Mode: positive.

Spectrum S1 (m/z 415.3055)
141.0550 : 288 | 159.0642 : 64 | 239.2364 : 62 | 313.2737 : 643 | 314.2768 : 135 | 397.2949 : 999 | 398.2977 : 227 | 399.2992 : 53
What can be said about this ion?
Best ion formula, uncertain: C23H43O6+. tR 8.3 min.
Peak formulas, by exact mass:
  141.0550 C7H9O3+
  159.0642 C7H11O4+
  239.2364 C16H31O+
  313.2737 C19H37O3+
  397.2949 C23H41O5+ (loss of H2O)

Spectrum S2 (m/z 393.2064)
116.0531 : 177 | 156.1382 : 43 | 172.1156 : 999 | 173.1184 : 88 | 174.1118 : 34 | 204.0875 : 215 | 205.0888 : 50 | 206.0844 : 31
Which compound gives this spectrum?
C18H37N2OS3+; most likely C18H36N2OS3 as [M+H]+. No structure assigned. tR 9.0 min.
Peak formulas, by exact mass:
  116.0531 C5H10NS+
  156.1382 C9H18NO+
  172.1156 C9H18NS+
  204.0875 C9H18NS2+
Ranked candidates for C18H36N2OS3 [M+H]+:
  CCCCN(CCCC)C(=O)SSC(=S)N(CCCC)CCCC (in silico), p=19%
  something else, p=81%

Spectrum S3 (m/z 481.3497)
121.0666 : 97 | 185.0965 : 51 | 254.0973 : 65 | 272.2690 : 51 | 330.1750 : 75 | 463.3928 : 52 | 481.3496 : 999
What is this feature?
Composition C26H50NaO6+; not identified further. This ion alone may not settle the call. tR 8.8 min.

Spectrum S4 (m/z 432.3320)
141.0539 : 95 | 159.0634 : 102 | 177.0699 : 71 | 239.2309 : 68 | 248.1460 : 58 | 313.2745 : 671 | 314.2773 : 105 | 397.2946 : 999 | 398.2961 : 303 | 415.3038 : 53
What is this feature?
Best ion formula, uncertain: C23H46NO6+. tR 8.3 min.
Peak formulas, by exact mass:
  141.0539 C7H9O3+
  313.2745 C19H37O3+
  397.2946 C23H41O5+ (loss of H2O + NH3)
  415.3038 C23H43O6+ (loss of NH3)

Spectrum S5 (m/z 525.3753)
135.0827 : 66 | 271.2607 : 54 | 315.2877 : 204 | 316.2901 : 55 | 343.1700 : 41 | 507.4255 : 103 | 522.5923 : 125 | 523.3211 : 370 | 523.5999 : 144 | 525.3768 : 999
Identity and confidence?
Best ion formula, uncertain: C28H54NaO7+. A better scan would help confirm this. tR 8.8 min.

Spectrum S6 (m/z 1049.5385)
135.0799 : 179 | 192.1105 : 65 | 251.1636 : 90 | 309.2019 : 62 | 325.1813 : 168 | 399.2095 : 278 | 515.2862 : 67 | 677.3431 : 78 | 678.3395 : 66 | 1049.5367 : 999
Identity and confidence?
Best ion formula, uncertain: C63H78NaO12+. This ion alone may not settle the call. tR 8.8 min.
Peak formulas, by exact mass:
  251.1636 C15H23O3+
  309.2019 C16H30NaO4+
  325.1813 C21H25O3+
  515.2862 C26H43O10+
  1049.5367 precursor

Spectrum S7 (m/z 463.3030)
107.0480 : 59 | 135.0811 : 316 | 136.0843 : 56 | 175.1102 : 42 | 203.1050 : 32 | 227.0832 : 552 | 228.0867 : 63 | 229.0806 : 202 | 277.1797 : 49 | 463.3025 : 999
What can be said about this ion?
Best ion formula, uncertain: C25H44NaO6+. tR 8.5 min.
Peak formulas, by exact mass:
  107.0480 C7H7O+
  175.1102 C10H16NaO+
  203.1050 C11H16NaO2+
  277.1797 C17H25O3+
  463.3025 precursor

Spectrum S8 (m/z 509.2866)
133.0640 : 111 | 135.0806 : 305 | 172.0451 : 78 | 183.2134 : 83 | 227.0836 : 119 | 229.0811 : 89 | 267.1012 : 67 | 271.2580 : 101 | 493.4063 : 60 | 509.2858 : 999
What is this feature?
Best ion formula, uncertain: C29H42NaO6+. This ion alone may not settle the call. tR 8.3 min.
Peak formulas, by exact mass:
  133.0640 C9H9O+
  267.1012 C17H15O3+
  509.2858 precursor

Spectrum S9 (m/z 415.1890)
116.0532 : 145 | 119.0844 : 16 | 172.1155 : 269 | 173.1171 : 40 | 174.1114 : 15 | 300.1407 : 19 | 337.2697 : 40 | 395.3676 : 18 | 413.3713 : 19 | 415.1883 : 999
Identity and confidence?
C18H36N2NaOS3+; most likely C18H36N2OS3 as [M+Na]+. No structure assigned. This ion alone may not settle the call. tR 9.0 min.
Peak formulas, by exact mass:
  116.0532 C5H10NS+
  119.0844 C9H11+
  172.1155 C9H18NS+
  300.1407 C13H27NNaOS2+
  415.1883 precursor

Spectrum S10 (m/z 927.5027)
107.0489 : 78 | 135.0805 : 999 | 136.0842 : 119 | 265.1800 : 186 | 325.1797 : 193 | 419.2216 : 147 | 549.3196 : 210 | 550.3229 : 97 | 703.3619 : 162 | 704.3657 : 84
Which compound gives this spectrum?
Best ion formula, uncertain: C54H67N6O8+. tR 8.6 min.
Peak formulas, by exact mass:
  107.0489 C7H7O+
  265.1800 C16H25O3+
  325.1797 C21H25O3+

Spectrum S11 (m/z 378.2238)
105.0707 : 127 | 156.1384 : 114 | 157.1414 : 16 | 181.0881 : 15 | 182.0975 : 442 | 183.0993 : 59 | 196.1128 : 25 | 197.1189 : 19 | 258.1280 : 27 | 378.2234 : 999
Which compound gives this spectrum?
Tentatively 4-(1-phenylethyl)-N-[4-(1-phenylethyl)phenyl]aniline, CC(c1ccccc1)c1ccc(Nc2ccc(C(C)c3ccccc3)cc2)cc1 (C28H27N, [M+H]+). Class: Benzene and substituted derivatives. tR 8.5 min.
Peak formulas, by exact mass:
  105.0707 C8H9+
  182.0975 C13H12N+
  196.1128 C14H14N+
  258.1280 C19H16N+
  378.2234 precursor
Ranked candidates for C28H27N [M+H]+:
  4-(1-phenylethyl)-N-[4-(1-phenylethyl)phenyl]aniline, CC(c1ccccc1)c1ccc(Nc2ccc(C(C)c3ccccc3)cc2)cc1, p=68%
  something else, p=32%

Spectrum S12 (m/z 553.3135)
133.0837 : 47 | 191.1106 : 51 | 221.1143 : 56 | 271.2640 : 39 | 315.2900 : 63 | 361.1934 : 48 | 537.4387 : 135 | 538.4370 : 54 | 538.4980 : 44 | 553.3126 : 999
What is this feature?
Composition C31H46NaO7+; not identified further. This ion alone may not settle the call. tR 8.2 min.

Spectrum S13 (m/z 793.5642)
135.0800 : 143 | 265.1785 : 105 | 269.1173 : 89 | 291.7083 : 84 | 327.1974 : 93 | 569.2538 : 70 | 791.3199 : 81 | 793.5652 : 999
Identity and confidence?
Best ion formula, uncertain: C40H82NaO13+. This ion alone may not settle the call. tR 8.2 min.
Peak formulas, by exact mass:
  269.1173 C17H17O3+
  327.1974 C21H27O3+
  793.5652 precursor

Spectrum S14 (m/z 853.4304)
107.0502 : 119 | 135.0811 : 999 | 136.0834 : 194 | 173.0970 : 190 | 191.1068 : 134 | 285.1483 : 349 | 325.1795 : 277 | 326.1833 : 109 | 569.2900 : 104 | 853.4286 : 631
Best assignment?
Best ion formula, uncertain: C54H61O9+. tR 8.3 min.
Peak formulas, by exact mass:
  173.0970 C12H13O+
  191.1068 C12H15O2+
  285.1483 C18H21O3+
  325.1795 C21H25O3+
  569.2900 C36H41O6+
  853.4286 precursor
Ranked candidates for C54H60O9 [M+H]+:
  CC1(C)c2ccc(cc2)OCC(O)COc2ccc(cc2)C(C)(C)c2ccc(cc2)OCC(O)COc2ccc(cc2)C(C)(C)c2ccc(cc2)OCC(O)COc2ccc1cc2, p=21%
  C=C(C)c1ccc(OCC(O)COc2ccc(C(C)(C)c3ccc(OCC(O)COc4ccc(C(C)(C)c5ccc(OCC(O)COc6ccccc6)cc5)cc4)cc3)cc2)cc1 (in silico), p=5%
  CC(C)(c1ccc(O)cc1)c1ccc(OCC(O)COc2ccc(C(C)(C)c3ccc(OCC(O)COc4ccc(C(C)(C)c5ccc(OCC6CO6)cc5)cc4)cc3)cc2)cc1 (in silico), p=4%
  something else, p=70%

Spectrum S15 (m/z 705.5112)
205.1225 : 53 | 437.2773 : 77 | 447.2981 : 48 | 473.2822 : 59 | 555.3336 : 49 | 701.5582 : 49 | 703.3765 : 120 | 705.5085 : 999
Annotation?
Best ion formula, uncertain: C36H74NaO11+. This ion alone may not settle the call. tR 8.3 min.

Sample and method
Organism or sample type: Cyanobacteria
MS platform: maXis
Project: Cyanobacteria Plate 32 33 34
Keywords: cyanobacterial extracts
